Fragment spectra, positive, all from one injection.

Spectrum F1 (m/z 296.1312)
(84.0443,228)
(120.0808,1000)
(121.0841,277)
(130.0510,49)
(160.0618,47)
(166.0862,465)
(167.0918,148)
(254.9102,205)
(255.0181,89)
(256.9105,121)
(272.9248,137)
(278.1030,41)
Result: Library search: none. Formula: undetermined. Fragments with one fitting formula: 120.0808 C8H10N+, 84.0443 C4H6NO+. Possible markers: 120.0808 (phenylalanine immonium), 84.0443 (glutamate or glutamine fragment). Elutes at 1.2 min.

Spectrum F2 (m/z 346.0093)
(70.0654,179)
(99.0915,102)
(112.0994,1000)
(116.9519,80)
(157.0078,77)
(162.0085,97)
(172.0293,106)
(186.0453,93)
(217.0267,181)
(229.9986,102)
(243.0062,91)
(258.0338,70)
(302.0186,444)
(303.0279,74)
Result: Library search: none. Formula: undetermined. Precursor loses CO2 to 302.0186. Fragments with one fitting formula: 99.0915 C5H11N2+, 70.0654 C4H8N+. Possible markers: 70.0654 (proline immonium). Elutes at 1.2 min.

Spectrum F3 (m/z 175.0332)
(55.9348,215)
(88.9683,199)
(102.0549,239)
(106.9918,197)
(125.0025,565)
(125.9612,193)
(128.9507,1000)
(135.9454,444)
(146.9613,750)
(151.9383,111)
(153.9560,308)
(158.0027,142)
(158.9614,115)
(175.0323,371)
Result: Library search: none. Formula: undetermined. Elutes at 1.2 min.

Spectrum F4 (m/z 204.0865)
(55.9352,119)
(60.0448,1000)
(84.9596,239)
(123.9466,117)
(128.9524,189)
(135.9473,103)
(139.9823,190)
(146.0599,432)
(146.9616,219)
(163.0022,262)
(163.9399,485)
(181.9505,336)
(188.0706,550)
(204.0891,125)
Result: Best ion formula, uncertain: C8H14NO5+. This spectrum alone may not be enough to confirm it. Much of the strong signal is not assigned to this ion. Elutes at 1.3 min.

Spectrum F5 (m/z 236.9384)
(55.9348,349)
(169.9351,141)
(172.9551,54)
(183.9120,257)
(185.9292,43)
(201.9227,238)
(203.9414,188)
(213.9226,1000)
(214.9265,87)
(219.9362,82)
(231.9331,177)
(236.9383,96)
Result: Likely inorganic or metal-containing ion. Elutes at 1.3 min.

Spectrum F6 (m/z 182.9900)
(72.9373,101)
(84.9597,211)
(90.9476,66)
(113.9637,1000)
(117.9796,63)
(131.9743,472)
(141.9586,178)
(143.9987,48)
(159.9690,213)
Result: Likely inorganic or metal-containing ion. Elutes at 1.3 min.

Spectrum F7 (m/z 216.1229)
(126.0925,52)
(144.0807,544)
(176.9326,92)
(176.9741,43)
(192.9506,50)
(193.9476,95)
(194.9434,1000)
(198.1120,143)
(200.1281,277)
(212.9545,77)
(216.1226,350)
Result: Best ion formula, uncertain: C10H18NO4+. Elutes at 1.3 min.

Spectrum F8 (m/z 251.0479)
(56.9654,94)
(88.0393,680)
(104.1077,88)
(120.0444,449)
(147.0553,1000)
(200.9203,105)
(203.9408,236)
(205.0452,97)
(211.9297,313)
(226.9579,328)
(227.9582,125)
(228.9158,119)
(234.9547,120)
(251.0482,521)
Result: Best ion formula, uncertain: C11H11N2O3S+. Elutes at 1.3 min.
Possible structures for C11H10N2O3S [M+H]+ (probability): O=C(O)C1CSC(c2nc3ccccc3o2)N1 (in silico), p=0.09; O=C(O)C1CSC2Nc3ccccc3C(=O)N21 (in silico), p=0.05; something else, p=0.86
Peak assignments: m/z 251.0482 precursor; m/z 147.0553 C8H7N2O+; m/z 120.0444 C7H6NO+; m/z 88.0393 C3H6NO2+

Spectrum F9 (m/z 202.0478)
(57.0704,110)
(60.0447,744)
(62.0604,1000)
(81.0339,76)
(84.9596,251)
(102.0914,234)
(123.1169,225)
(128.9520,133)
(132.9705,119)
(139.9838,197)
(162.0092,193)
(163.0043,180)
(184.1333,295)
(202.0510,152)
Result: Best ion formula, uncertain: C9H9NNaO3+. Another ion of the same compound would help confirm this. Elutes at 1.4 min.

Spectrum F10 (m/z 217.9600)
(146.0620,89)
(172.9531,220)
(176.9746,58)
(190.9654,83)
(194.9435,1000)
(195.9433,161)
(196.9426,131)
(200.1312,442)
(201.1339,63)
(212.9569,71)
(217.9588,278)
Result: Likely inorganic or metal-containing ion. Elutes at 1.4 min.

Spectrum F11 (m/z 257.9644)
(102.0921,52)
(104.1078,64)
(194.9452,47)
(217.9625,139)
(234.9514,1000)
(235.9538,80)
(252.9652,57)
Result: Likely inorganic or metal-containing ion. Elutes at 1.4 min.

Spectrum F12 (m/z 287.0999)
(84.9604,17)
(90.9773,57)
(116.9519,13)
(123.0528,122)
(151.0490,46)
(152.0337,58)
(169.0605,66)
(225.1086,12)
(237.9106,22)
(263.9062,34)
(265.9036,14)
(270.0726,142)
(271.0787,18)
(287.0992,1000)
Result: Likely Phenylacetylglutamine, NC(=O)CCC(NC(=O)Cc1ccccc1)C(=O)O (C13H16N2O4, [M+Na]+). Class: Carboxylic acids and derivatives. A better scan would help confirm this. Elutes at 1.4 min.
Possible structures for C13H16N2O4 [M+Na]+ (probability): Phenylacetylglutamine, NC(=O)CCC(NC(=O)Cc1ccccc1)C(=O)O, p=0.89; something else, p=0.11
Peak assignments: m/z 287.0992 precursor; m/z 270.0726 C13H13NNaO4+ (loss of NH3); m/z 169.0605 C7H9N2O3+; m/z 152.0337 C7H6NO3+; m/z 151.0490 C7H7N2O2+; m/z 123.0528 C4H8N2NaO+

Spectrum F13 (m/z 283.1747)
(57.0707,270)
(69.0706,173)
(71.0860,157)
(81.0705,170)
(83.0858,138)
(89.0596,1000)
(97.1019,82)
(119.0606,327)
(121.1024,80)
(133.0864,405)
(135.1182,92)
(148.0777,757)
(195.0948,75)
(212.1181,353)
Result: Likely Hexaethylene glycol, OCCOCCOCCOCCOCCOCCO (C12H26O7, [M+H]+). A better scan would help confirm this. Elutes at 1.4 min.
Possible structures for C12H26O7 [M+H]+ (probability): Hexaethylene glycol, OCCOCCOCCOCCOCCOCCO, p=0.78; something else, p=0.22
Peak assignments: m/z 133.0864 C6H13O3+; m/z 97.1019 C7H13+; m/z 89.0596 C4H9O2+; m/z 83.0858 C6H11+; m/z 81.0705 C6H9+; m/z 71.0860 C5H11+; m/z 69.0706 C5H9+; m/z 57.0707 C4H9+

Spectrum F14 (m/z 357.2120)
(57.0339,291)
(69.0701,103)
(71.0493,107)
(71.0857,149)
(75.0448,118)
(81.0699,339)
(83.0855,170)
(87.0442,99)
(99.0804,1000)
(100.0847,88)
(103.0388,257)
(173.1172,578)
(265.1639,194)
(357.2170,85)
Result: [M+H]+ of C15H32O9; best candidate, uncertain: CCC(COCC(O)CO)(COCC(O)CO)COCC(O)CO. Elutes at 1.5 min.
Possible structures for C15H32O9 [M+H]+ (probability): CCC(COCC(O)CO)(COCC(O)CO)COCC(O)CO, p=0.54; 3-[5,6-bis(2,3-dihydroxypropoxy)hexoxy]propane-1,2-diol, OCC(O)COCCCCC(COCC(O)CO)OCC(O)CO, p=0.04; CCC(COC(CO)CO)(COC(CO)CO)COC(CO)CO (in silico), p=0.04; something else, p=0.38
Peak assignments: m/z 265.1639 C12H25O6+ (loss of C3H8O3); m/z 173.1172 C9H17O3+; m/z 103.0388 C4H7O3+; m/z 99.0804 C6H11O+; m/z 87.0442 C4H7O2+; m/z 83.0855 C6H11+; m/z 81.0699 C6H9+; m/z 75.0448 C3H7O2+; m/z 71.0857 C5H11+; m/z 71.0493 C4H7O+; m/z 69.0701 C5H9+; m/z 57.0339 C3H5O+

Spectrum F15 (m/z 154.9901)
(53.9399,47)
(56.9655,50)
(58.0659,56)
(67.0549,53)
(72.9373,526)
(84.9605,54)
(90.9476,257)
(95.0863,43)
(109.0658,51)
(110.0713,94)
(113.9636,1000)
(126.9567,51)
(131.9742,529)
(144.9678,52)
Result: Likely inorganic or metal-containing ion. Elutes at 1.5 min.

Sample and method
Organism or sample type: Homo sapiens
Instrument: Q Exactive
Preparation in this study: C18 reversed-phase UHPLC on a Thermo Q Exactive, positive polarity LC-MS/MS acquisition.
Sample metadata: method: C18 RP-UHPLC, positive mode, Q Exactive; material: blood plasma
Study: ONR HumanStudy
